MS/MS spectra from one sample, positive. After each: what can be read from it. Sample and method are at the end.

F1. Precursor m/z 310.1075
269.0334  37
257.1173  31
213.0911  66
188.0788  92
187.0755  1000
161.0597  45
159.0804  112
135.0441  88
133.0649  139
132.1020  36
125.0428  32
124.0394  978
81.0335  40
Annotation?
Tentative composition C18H16NO4+. Eluted at 2.7 min.
Peak formulas, by exact mass: 213.0911: C14H13O2+ (C4H3NO2 lost); 187.0755: C12H11O2+; 161.0597: C10H9O2+; 159.0804: C11H11O+; 135.0441: C8H7O2+; 133.0649: C9H9O+; 124.0394: C6H6NO2+; 81.0335: C5H5O+

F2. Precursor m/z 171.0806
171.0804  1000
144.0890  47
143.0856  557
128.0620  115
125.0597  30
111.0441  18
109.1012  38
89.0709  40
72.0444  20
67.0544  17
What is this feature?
C12H11O+; most likely C12H10O as [M+H]+. No structure assigned. Eluted at 2.8 min.
Peak formulas, by exact mass: 171.0804: C12H11O+ precursor; 143.0856: C11H11+ (CO lost); 128.0620: C10H8+•

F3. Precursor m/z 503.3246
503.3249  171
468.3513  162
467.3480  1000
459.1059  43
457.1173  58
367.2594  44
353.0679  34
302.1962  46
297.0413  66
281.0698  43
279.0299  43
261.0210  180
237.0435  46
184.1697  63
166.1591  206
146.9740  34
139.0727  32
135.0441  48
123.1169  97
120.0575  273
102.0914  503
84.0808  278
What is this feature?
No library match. Formula: undetermined. Neutral losses: HCl to 467.3480. Low-mass fragments fit 166.1591 C11H20N+, 123.1169 C9H15+, 102.0914 C5H12NO+, 84.0808 C5H10N+. Possible markers: 84.0808 (lysine or pipecolate immonium). Eluted at 2.6 min.

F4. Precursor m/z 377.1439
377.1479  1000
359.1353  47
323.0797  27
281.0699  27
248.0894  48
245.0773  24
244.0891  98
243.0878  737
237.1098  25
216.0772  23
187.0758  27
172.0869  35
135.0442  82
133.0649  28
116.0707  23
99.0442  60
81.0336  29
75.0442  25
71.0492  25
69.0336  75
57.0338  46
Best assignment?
Likely Riboflavin, Cc1cc2nc3c(=O)[nH]c(=O)nc-3n(CC(O)C(O)C(O)CO)c2cc1C (C17H20N4O6, [M+H]+). Likely class: Pteridines and derivatives. Eluted at 2.6 min.
Candidates for C17H20N4O6 [M+H]+, with the chance of each: Riboflavin, Cc1cc2nc3c(=O)[nH]c(=O)nc-3n(CC(O)C(O)C(O)CO)c2cc1C (90%); something else (10%)
Peak formulas, by exact mass: 377.1479: C17H21N4O6+ precursor; 359.1353: C17H19N4O5+ (H2O lost); 243.0878: C12H11N4O2+; 172.0869: C10H10N3+; 135.0442: C8H7O2+; 99.0442: C5H7O2+; 69.0336: C4H5O+; 57.0338: C3H5O+

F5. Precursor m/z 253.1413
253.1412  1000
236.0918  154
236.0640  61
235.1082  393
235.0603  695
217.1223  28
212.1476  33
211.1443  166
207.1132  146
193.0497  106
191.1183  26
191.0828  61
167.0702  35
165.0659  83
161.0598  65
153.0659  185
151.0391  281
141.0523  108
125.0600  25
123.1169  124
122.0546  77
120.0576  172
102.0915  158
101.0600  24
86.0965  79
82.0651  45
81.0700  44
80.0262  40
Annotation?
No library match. Formula: undetermined. Low-mass fragments fit 123.1169 C9H15+, 102.0915 C5H12NO+, 86.0965 C5H12N+, 82.0651 C5H8N+, 81.0700 C6H9+. Eluted at 2.7 min.

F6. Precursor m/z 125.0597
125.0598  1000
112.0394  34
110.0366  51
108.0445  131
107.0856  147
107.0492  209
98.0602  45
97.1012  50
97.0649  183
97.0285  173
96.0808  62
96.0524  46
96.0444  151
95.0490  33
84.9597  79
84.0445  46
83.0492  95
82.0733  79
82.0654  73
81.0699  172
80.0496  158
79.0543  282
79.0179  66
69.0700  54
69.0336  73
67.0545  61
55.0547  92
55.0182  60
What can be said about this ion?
C7H9O2+; most likely C7H8O2 as [M+H]+. No structure assigned. Eluted at 2.8 min.
Peak formulas, by exact mass: 125.0598: C7H9O2+ precursor; 110.0366: C6H6O2+•; 107.0492: C7H7O+ (H2O lost); 97.0649: C6H9O+ (CO lost); 97.0285: C5H5O2+ (C2H4 lost); 95.0490: C6H7O+ (CH2O lost); 83.0492: C5H7O+ (C2H2O lost); 81.0699: C6H9+ (CO2 lost); 79.0543: C6H7+ (CH2O2 lost); 79.0179: C5H3O+ (C2H6O lost); 69.0700: C5H9+ (C2O2 lost); 69.0336: C4H5O+ (C3H4O lost); 67.0545: C5H7+ (C2H2O2 lost); 55.0547: C4H7+ (C3H2O2 lost); 55.0182: C3H3O+ (C4H6O lost)

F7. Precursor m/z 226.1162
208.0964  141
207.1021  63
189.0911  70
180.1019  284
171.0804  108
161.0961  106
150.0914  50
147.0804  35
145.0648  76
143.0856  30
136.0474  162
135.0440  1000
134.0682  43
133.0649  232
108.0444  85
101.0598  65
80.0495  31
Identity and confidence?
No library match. Formula: undetermined. Low-mass fragments fit 101.0598 C5H9O2+. Eluted at 2.8 min.

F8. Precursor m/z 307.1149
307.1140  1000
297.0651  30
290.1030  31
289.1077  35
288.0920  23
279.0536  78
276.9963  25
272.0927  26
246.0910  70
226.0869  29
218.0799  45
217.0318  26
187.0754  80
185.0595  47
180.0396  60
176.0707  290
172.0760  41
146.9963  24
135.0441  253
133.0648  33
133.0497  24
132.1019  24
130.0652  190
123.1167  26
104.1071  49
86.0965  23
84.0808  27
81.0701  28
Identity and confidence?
Tentative composition C14H20NaO6+. Another ion of the same compound would help confirm this. Eluted at 2.8 min.

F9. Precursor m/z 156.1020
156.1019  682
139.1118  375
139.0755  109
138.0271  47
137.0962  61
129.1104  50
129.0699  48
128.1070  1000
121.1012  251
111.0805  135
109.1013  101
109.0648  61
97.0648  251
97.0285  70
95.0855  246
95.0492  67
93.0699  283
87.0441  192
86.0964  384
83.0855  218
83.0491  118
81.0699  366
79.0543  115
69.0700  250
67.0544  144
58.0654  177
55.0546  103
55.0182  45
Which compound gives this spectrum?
Tentatively Bemegride, CCC1(C)CC(=O)NC(=O)C1 or a related isomer (C8H13NO2, [M+H]+). Eluted at 2.6 min.
Candidates for C8H13NO2 [M+H]+, with the chance of each: Bemegride, CCC1(C)CC(=O)NC(=O)C1 (35%); 3,3-diethylpyrrolidine-2,5-dione, CCC1(CC)CC(=O)NC1=O (5%); something else (60%)
Peak formulas, by exact mass: 156.1019: C8H14NO2+ precursor; 139.0755: C8H11O2+ (NH3 lost); 128.1070: C7H14NO+ (CO lost); 111.0805: C7H11O+ (CH3NO lost); 109.0648: C7H9O+ (CH5NO lost); 97.0648: C6H9O+ (C2H5NO lost); 97.0285: C5H5O2+ (C3H9N lost); 95.0855: C7H11+ (CH3NO2 lost); 95.0492: C6H7O+ (C2H7NO lost); 93.0699: C7H9+ (CH5NO2 lost); 87.0441: C4H7O2+ (C4H7N lost); 86.0964: C5H12N+ (C3H2O2 lost); 83.0855: C6H11+ (C2H3NO2 lost); 83.0491: C5H7O+ (C3H7NO lost); 81.0699: C6H9+ (C2H5NO2 lost); 79.0543: C6H7+ (C2H7NO2 lost); 69.0700: C5H9+ (C3H5NO2 lost); 67.0544: C5H7+ (C3H7NO2 lost); 58.0654: C3H8N+ (C5H6O2 lost); 55.0546: C4H7+; 55.0182: C3H3O+

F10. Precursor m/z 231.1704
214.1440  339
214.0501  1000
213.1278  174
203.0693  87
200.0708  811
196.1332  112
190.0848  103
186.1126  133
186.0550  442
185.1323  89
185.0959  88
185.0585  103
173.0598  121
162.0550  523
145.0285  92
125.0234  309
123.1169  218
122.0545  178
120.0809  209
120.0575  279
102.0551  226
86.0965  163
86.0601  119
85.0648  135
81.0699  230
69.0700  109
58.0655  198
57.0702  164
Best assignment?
Composition C11H23N2O3+; not identified further. A better scan would help confirm this. Eluted at 2.8 min.

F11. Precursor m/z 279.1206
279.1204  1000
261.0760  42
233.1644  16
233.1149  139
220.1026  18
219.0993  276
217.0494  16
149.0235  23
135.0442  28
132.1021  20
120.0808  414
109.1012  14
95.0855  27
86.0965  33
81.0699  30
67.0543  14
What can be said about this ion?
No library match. Formula: undetermined. Neutral losses: CH2O2 to 233.1149, C2H4O2 to 219.0993. Low-mass fragments fit 120.0808 C8H10N+, 95.0855 C7H11+, 86.0965 C5H12N+, 81.0699 C6H9+. Possible markers: 120.0808 (phenylalanine immonium). Eluted at 2.7 min.

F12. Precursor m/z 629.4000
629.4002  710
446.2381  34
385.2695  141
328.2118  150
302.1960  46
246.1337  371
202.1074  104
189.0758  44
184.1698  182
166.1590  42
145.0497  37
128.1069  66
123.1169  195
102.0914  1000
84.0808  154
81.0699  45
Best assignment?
Tentative composition C32H57N2O10+. Eluted at 2.7 min.
Candidates for C32H56N2O10 [M+H]+, with the chance of each: CC1(C)CC(OC(=O)CCC(=O)OCCOC(=O)CCC(=O)OC2CC(C)(C)N(CCO)C(C)(C)C2)CC(C)(C)N1CCO (in silico) (14%); something else (86%)
Peak formulas, by exact mass: 629.4002: C32H57N2O10+ precursor; 385.2695: C20H37N2O5+; 328.2118: C17H30NO5+; 302.1960: C15H28NO5+; 246.1337: C11H20NO5+; 202.1074: C9H16NO4+; 189.0758: C8H13O5+; 184.1698: C11H22NO+; 166.1590: C11H20N+; 128.1069: C7H14NO+; 123.1169: C9H15+; 102.0914: C5H12NO+; 84.0808: C5H10N+; 81.0699: C6H9+

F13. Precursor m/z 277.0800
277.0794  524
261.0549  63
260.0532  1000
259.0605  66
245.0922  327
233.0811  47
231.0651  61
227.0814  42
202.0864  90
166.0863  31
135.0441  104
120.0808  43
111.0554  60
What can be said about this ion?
Probably not a sample metabolite as such: calcium adduct ion, CaC7H20NO6Na+. Eluted at 2.8 min.

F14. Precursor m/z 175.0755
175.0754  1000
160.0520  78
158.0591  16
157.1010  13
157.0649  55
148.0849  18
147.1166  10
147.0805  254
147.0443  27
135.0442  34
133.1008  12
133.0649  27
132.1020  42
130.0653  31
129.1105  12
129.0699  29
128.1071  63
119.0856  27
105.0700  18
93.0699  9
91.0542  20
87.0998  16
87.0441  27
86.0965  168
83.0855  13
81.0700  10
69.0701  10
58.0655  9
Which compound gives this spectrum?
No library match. Formula: undetermined. Neutral losses: H2O to 157.0649, CO to 147.0805, C2H2O to 133.0649, CH2O2 to 129.0699. Low-mass fragments fit 130.0653 C9H8N+, 129.0699 C10H9+, 128.1071 C7H14NO+, 119.0856 C9H11+, 105.0700 C8H9+, 91.0542 C7H7+, 86.0965 C5H12N+. Possible markers: 86.0965 (leucine or isoleucine immonium). Eluted at 2.7 min.

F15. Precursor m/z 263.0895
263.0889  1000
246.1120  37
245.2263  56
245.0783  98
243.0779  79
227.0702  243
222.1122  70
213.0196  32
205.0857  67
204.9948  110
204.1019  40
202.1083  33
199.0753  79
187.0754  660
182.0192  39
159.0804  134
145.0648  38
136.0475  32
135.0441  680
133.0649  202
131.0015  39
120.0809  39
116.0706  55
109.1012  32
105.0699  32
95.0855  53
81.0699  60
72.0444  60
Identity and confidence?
Tentative composition C12H16NaO5+. A better scan would help confirm this. Eluted at 2.6 min.
Candidates for C12H16O5 [M+Na]+, with the chance of each: CMPF, CCCc1oc(CCC(=O)O)c(C(=O)O)c1C (22%); something else (78%)
Peak formulas, by exact mass: 263.0889: C12H16NaO5+ precursor; 245.0783: C12H14NaO4+ (H2O lost); 205.0857: C12H13O3+ (H3NaO2 lost); 187.0754: C12H11O2+ (H5NaO3 lost); 159.0804: C11H11O+; 145.0648: C10H9O+; 135.0441: C8H7O2+; 133.0649: C9H9O+; 109.1012: C8H13+; 105.0699: C8H9+; 95.0855: C7H11+; 81.0699: C6H9+

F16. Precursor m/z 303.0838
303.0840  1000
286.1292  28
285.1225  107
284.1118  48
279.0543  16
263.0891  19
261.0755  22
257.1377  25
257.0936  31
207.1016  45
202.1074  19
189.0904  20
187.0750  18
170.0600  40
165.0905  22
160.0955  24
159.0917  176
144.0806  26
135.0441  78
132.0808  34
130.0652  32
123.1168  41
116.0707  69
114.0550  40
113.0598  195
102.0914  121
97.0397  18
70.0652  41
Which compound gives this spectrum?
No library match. Tentative formulas, best first: C12H19N2O3S2+, score 0.36. Low-mass fragments fit 144.0806 C10H10N+, 132.0808 C9H10N+, 130.0652 C9H8N+, 116.0707 C5H10NO2+, 114.0550 C5H8NO2+, 113.0598 C6H9O2+, 102.0914 C5H12NO+, 97.0397 C4H5N2O+, 70.0652 C4H8N+. Possible markers: 130.0652 (indole methylene), 70.0652 (proline immonium). Eluted at 2.7 min.

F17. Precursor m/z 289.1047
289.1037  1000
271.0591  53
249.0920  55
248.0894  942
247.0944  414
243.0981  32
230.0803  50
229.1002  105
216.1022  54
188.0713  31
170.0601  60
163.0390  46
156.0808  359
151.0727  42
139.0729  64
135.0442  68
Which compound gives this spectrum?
Tentative composition C14H18NaO5+. A better scan would help confirm this. Eluted at 2.8 min.

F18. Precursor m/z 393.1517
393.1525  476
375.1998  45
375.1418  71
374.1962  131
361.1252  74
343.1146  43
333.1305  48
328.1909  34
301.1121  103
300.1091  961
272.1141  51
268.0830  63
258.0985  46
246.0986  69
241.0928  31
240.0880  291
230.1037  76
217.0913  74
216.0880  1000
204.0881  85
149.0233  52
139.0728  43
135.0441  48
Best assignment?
[M+H]+ of C16H20N6O6; best candidate, uncertain: COC(=O)NC(C(=O)OC)C(O)Cc1c(C)nc2n(C)c3nc[nH]c3c(=O)n12. Likely class: Carboxylic acids and derivatives. Eluted at 2.6 min.
Candidates for C16H20N6O6 [M+H]+, with the chance of each: COC(=O)NC(C(=O)OC)C(O)Cc1c(C)nc2n(C)c3nc[nH]c3c(=O)n12 (66%); COC(=O)NC(CC(O)c1c(C)nc2n(C)c3nc[nH]c3c(=O)n12)C(=O)OC (in silico) (3%); something else (31%)
Peak formulas, by exact mass: 393.1525: C16H21N6O6+ precursor; 375.1418: C16H19N6O5+ (H2O lost); 361.1252: C15H17N6O5+ (CH4O lost); 343.1146: C15H15N6O4+ (CH6O2 lost); 333.1305: C14H17N6O4+ (C2H4O2 lost); 300.1091: C14H14N5O3+ (C2H7NO3 lost); 272.1141: C13H14N5O2+; 268.0830: C13H10N5O2+; 258.0985: C12H12N5O2+; 246.0986: C11H12N5O2+; 240.0880: C12H10N5O+; 230.1037: C11H12N5O+; 216.0880: C10H10N5O+; 204.0881: C9H10N5O+; 149.0233: C8H5O3+; 135.0441: C8H7O2+

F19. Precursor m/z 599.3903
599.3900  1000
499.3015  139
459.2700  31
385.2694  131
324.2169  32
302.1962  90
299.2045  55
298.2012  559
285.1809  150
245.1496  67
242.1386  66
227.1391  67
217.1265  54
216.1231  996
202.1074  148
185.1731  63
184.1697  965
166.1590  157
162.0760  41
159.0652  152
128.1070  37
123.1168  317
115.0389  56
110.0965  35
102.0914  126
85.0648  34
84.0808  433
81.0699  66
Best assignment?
Tentative composition C31H55N2O9+. Eluted at 2.7 min.
Peak formulas, by exact mass: 599.3900: C31H55N2O9+ precursor; 499.3015: C25H43N2O8+; 385.2694: C20H37N2O5+; 302.1962: C15H28NO5+; 298.2012: C16H28NO4+; 285.1809: C14H25N2O4+; 245.1496: C11H21N2O4+; 242.1386: C12H20NO4+; 227.1391: C11H19N2O3+; 216.1231: C10H18NO4+; 202.1074: C9H16NO4+; 184.1697: C11H22NO+; 166.1590: C11H20N+; 162.0760: C6H12NO4+; 159.0652: C7H11O4+; 123.1168: C9H15+; 115.0389: C5H7O3+; 102.0914: C5H12NO+; 84.0808: C5H10N+; 81.0699: C6H9+

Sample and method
Source: Alternaria
Instrument: Q Exactive
Material: fungal culture extract
Extract: ethyl acetate
Method: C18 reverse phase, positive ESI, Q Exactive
Time: 3 weeks
Dataset: Chemical and Genetic Fungal Diversity
